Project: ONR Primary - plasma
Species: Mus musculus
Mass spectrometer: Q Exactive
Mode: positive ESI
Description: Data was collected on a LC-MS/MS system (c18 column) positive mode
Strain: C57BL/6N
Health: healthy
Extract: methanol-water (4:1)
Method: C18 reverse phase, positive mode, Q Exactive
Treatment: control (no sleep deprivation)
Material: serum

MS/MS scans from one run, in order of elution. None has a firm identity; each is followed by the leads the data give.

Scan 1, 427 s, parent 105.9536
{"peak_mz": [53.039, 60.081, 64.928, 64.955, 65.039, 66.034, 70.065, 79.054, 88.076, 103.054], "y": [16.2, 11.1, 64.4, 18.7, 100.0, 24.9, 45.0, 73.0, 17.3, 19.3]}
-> Unknown.

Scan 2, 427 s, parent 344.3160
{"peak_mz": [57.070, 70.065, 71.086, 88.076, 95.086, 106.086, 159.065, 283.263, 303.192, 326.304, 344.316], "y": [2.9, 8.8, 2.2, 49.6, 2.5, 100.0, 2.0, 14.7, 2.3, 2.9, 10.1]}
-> [M+H]+ of C20H41NO3; probably N,N-bis(2-hydroxyethyl)hexadecanamide, CCCCCCCCCCCCCCCC(=O)N(CCO)CCO or a near isomer. Class: Fatty Acyls.
Candidates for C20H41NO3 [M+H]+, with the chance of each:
  N,N-bis(2-hydroxyethyl)hexadecanamide, CCCCCCCCCCCCCCCC(=O)N(CCO)CCO, p=0.77
  not listed, p=0.23
Assigned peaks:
  70.065: C4H8N+
  88.076: C4H10NO+
  106.086: C4H12NO2+
  283.263: C18H35O2+ loss of C2H7NO
  344.316: precursor

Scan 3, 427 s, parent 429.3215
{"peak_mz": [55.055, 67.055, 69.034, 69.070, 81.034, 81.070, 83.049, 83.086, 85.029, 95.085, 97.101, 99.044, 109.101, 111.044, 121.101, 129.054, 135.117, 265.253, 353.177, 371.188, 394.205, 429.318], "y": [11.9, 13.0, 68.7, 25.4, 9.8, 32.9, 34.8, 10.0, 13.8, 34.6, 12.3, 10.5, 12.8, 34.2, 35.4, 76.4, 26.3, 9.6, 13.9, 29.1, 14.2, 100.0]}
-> By mass alone: 135.117 C10H15+, 129.054 C6H9O3+, 121.101 C9H13+, 111.044 C6H7O2+, 109.101 C8H13+, 99.044 C5H7O2+, 97.101 C7H13+, 95.085 C7H11+, 85.029 C4H5O2+, 83.086 C6H11+, 83.049 C5H7O+, 81.070 C6H9+, 81.034 C5H5O+, 69.070 C5H9+, 69.034 C4H5O+, 67.055 C5H7+, 55.055 C4H7+. Candidate ion formulas, none certain: C24H45O6+ 0.46.

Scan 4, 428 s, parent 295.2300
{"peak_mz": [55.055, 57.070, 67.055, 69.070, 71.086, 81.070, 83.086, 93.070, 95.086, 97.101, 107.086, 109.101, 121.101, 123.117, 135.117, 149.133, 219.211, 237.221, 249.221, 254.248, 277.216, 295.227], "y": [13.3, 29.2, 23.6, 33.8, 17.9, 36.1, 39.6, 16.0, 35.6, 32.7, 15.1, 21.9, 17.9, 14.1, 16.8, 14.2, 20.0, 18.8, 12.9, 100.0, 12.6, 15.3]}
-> By mass alone: 95.086 C7H11+, 93.070 C7H9+, 83.086 C6H11+, 81.070 C6H9+, 71.086 C5H11+, 69.070 C5H9+, 67.055 C5H7+, 57.070 C4H9+, 55.055 C4H7+.

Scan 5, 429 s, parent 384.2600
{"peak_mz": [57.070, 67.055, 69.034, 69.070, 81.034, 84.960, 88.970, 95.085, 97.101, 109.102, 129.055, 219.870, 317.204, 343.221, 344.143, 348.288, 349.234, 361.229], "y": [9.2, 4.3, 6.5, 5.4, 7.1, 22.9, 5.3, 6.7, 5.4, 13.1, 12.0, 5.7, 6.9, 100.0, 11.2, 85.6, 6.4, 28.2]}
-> By mass alone: 129.055 C6H9O3+, 109.102 C8H13+, 97.101 C7H13+, 95.085 C7H11+, 81.034 C5H5O+, 69.070 C5H9+, 69.034 C4H5O+, 57.070 C4H9+.

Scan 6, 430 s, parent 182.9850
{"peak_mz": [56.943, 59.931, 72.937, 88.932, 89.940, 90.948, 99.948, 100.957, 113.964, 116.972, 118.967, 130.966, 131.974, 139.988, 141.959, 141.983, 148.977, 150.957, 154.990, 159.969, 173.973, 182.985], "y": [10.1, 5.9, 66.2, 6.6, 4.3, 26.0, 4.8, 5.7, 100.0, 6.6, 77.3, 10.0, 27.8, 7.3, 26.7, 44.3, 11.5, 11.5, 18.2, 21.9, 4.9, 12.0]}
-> Likely inorganic or metal-containing ion.

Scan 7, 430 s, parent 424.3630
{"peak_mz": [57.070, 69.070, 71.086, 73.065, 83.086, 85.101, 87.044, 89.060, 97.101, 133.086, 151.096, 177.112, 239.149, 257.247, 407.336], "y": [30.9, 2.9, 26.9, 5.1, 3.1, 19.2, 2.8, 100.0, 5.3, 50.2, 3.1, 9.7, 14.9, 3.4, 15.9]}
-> [M+NH4]+ of C22H46O6; a weak lead is Laureth-5, CCCCCCCCCCCCOCCOCCOCCOCCOCCO or something close to it. Class: Organooxygen compounds.
Candidates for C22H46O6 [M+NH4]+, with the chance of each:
  Laureth-5, CCCCCCCCCCCCOCCOCCOCCOCCOCCO, p=0.69
  CCCCCC(C)CCCCCOCCOCCOCCOCCOCCO, p=0.07
  CCCCCCCCC(C)CCOCCOCCOCCOCCOCCO, p=0.06
  CCCCCCC(C)CCCCOCCOCCOCCOCCOCCO, p=0.03
  not listed, p=0.15
Assigned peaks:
  57.070: C4H9+
  71.086: C5H11+
  73.065: C4H9O+
  85.101: C6H13+
  97.101: C7H13+
  239.149: C10H23O6+
  407.336: C22H47O6+ loss of NH3

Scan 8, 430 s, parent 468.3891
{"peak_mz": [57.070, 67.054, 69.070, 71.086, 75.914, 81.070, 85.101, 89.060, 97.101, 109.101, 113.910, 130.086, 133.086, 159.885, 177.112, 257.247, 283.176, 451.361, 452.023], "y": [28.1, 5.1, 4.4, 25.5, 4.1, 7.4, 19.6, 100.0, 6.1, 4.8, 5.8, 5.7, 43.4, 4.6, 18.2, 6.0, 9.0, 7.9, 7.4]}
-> [M+NH4]+ of C24H50O7; a weak lead is Hexaethylene glycol monododecyl ether, CCCCCCCCCCCCOCCOCCOCCOCCOCCOCCO or something close to it. Class: Organooxygen compounds.
Candidates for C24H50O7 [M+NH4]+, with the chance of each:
  Hexaethylene glycol monododecyl ether, CCCCCCCCCCCCOCCOCCOCCOCCOCCOCCO, p=0.55
  not listed, p=0.45
Assigned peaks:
  57.070: C4H9+
  67.054: C5H7+
  69.070: C5H9+
  71.086: C5H11+
  81.070: C6H9+
  85.101: C6H13+
  97.101: C7H13+
  109.101: C8H13+
  257.247: C16H33O2+

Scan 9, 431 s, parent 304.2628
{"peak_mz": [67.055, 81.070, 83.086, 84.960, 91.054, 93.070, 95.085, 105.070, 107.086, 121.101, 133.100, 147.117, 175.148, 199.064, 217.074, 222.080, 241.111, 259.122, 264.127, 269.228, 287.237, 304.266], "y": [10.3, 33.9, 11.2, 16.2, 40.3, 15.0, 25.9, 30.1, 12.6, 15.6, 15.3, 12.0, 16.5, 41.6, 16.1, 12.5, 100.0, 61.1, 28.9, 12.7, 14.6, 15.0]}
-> Best ion formula, uncertain: C20H34NO+. This scan alone may not settle the call.

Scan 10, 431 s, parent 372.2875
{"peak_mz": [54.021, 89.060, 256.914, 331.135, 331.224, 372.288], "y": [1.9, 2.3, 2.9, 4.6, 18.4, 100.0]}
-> Composition C22H39NNaO2+; not identified further. Another ion of the same compound would help confirm this.

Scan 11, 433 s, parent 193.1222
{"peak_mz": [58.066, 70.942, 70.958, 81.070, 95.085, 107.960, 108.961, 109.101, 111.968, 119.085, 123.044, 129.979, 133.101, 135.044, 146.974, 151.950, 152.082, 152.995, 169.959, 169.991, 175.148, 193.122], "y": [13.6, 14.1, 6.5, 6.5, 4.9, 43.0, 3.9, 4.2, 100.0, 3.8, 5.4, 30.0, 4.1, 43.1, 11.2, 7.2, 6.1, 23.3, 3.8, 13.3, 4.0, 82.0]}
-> Composition C12H17O2+; not identified further. Possibly formed in the source. Some main peaks are unassigned, so the spectrum may be mixed.

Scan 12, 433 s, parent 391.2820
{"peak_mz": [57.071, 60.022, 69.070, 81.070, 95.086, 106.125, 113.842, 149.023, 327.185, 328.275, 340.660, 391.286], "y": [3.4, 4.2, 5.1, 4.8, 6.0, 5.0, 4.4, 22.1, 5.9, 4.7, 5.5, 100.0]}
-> By mass alone: 95.086 C7H11+, 81.070 C6H9+, 69.070 C5H9+.

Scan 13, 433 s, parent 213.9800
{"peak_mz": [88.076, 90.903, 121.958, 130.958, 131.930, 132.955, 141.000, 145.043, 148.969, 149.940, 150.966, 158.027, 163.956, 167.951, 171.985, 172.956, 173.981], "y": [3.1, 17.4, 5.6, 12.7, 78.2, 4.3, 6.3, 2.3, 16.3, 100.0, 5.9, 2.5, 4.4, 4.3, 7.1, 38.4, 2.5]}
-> Likely inorganic or metal-containing ion.

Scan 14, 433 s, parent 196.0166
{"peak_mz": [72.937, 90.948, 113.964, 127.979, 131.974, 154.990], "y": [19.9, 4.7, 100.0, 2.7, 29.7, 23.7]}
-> Likely inorganic or metal-containing ion.

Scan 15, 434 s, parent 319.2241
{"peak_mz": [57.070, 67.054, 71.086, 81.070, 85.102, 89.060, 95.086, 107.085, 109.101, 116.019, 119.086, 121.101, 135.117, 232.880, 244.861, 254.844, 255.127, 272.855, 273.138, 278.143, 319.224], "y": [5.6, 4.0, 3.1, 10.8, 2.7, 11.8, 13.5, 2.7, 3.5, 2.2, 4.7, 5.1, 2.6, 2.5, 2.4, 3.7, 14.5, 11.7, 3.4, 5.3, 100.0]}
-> Likely formula C18H32O3 ([M+Na]+, ion C18H32NaO3+). Another ion of the same compound would help confirm this.
Assigned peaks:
  57.070: C4H9+
  67.054: C5H7+
  71.086: C5H11+
  81.070: C6H9+
  85.102: C6H13+
  95.086: C7H11+
  107.085: C8H11+
  109.101: C8H13+
  119.086: C9H11+
  121.101: C9H13+
  135.117: C10H15+
  319.224: precursor

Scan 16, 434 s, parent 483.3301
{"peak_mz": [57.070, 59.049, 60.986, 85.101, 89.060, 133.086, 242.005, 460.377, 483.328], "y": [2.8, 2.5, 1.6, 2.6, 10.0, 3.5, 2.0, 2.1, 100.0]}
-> By mass alone: 133.086 C6H13O3+, 89.060 C4H9O2+, 85.101 C6H13+, 59.049 C3H7O+, 57.070 C4H9+. Candidate ion formulas, none certain: C27H47O7+ 0.21.

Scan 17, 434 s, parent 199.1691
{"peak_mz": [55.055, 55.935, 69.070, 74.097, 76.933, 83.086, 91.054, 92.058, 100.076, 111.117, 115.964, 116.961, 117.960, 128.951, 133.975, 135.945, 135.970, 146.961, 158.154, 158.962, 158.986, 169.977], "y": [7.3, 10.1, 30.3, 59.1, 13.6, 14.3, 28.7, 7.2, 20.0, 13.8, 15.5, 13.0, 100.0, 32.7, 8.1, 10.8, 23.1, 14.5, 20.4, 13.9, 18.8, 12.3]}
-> Likely formula C12H22O2 ([M+H]+, ion C12H23O2+). Some main peaks are unassigned, so the spectrum may be mixed.

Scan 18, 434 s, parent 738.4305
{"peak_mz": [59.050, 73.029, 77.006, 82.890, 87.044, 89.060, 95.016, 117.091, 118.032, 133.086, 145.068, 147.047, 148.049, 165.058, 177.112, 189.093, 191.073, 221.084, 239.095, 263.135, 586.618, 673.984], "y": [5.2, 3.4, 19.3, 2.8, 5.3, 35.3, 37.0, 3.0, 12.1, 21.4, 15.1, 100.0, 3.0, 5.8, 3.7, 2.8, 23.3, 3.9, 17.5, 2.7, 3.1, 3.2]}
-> By mass alone: 133.086 C6H13O3+, 89.060 C4H9O2+, 87.044 C4H7O2+, 59.050 C3H7O+.

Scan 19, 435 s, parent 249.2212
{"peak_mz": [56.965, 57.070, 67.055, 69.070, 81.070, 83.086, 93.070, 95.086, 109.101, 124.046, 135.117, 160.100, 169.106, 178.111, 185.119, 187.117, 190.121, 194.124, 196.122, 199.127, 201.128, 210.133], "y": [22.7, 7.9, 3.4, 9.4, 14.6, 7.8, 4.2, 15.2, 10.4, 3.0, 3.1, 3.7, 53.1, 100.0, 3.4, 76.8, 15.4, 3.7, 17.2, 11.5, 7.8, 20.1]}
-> Composition C17H29O+; not identified further. This scan alone may not settle the call. Some main peaks are unassigned, so the spectrum may be mixed.

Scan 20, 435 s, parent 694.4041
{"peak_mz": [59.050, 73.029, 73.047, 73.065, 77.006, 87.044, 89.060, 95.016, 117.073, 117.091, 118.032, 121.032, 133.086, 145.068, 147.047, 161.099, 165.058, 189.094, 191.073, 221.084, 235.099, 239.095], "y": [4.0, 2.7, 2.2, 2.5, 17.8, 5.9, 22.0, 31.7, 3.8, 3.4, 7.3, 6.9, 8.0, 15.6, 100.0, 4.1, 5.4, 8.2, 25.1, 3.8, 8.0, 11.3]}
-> By mass alone: 133.086 C6H13O3+, 89.060 C4H9O2+, 87.044 C4H7O2+.

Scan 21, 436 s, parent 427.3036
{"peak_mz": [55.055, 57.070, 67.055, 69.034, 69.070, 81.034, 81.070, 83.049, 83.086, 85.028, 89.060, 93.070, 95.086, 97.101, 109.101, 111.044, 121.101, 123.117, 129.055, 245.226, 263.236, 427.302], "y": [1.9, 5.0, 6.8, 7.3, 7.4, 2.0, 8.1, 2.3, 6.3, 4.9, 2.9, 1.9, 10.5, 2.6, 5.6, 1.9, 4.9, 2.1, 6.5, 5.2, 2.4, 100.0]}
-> By mass alone: 129.055 C6H9O3+, 123.117 C9H15+, 121.101 C9H13+, 111.044 C6H7O2+, 109.101 C8H13+, 97.101 C7H13+, 95.086 C7H11+, 93.070 C7H9+, 89.060 C4H9O2+, 85.028 C4H5O2+, 83.086 C6H11+, 83.049 C5H7O+, 81.070 C6H9+, 81.034 C5H5O+, 69.070 C5H9+, 69.034 C4H5O+, 67.055 C5H7+, 57.070 C4H9+, 55.055 C4H7+. Candidate ion formulas, none certain: C24H43O6+ 0.24.

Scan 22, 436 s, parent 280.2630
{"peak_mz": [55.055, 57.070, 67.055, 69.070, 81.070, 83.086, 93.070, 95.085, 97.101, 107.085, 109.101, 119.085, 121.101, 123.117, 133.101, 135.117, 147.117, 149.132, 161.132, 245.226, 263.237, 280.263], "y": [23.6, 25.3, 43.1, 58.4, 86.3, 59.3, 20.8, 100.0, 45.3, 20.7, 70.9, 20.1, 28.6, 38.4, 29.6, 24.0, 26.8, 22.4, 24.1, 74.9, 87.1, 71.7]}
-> Composition C18H34NO+; not identified further. Class: Fatty Acyls.
Assigned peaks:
  55.055: C4H7+
  57.070: C4H9+
  67.055: C5H7+
  69.070: C5H9+
  81.070: C6H9+
  83.086: C6H11+
  93.070: C7H9+
  95.085: C7H11+
  97.101: C7H13+
  107.085: C8H11+
  109.101: C8H13+
  119.085: C9H11+
  121.101: C9H13+
  123.117: C9H15+
  133.101: C10H13+
  135.117: C10H15+
  147.117: C11H15+
  149.132: C11H17+
  245.226: C18H29+ loss of H2O + NH3
  263.237: C18H31O+ loss of NH3
  280.263: precursor
